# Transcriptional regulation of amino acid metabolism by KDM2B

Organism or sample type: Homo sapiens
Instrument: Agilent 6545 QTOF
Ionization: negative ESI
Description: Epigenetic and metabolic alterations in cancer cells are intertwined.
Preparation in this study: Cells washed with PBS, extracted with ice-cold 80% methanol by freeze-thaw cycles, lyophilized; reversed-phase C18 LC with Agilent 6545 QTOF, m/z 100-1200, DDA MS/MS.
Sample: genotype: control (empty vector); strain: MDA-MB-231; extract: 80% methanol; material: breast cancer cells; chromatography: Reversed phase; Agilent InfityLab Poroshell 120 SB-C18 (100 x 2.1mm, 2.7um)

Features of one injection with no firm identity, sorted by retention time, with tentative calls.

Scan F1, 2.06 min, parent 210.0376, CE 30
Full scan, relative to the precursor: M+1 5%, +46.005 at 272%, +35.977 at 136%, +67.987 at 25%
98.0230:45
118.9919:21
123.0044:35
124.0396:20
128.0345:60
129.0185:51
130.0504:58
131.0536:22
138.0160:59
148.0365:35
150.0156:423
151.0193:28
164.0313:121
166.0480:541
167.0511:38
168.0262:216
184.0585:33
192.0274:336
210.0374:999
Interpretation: Best ion formula, uncertain: C7H9NNaO5-. Another ion of the same compound would help confirm this.

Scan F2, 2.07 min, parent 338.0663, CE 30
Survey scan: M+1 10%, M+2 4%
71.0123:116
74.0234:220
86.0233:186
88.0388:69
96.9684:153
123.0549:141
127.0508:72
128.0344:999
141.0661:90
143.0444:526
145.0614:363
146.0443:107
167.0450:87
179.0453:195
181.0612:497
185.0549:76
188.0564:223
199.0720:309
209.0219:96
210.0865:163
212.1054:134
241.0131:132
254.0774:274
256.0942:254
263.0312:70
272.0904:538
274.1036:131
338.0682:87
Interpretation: Tentatively NC(CCC(=O)NC(CS(=O)O)C(=O)NCC(=O)O)C(=O)O or a related isomer (C10H17N3O8S, [M-H]-). Class: Carboxylic acids and derivatives.
Candidates for C10H17N3O8S [M-H]-, with the chance of each: 0.70 NC(CCC(=O)NC(CS(=O)O)C(=O)NCC(=O)O)C(=O)O; 0.30 something else

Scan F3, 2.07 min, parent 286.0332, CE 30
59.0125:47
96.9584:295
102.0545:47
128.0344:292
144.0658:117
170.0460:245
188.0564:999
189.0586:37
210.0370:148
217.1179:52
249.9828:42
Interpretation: Best ion formula, uncertain: C7H13NO9P-. Another ion of the same compound would help confirm this.
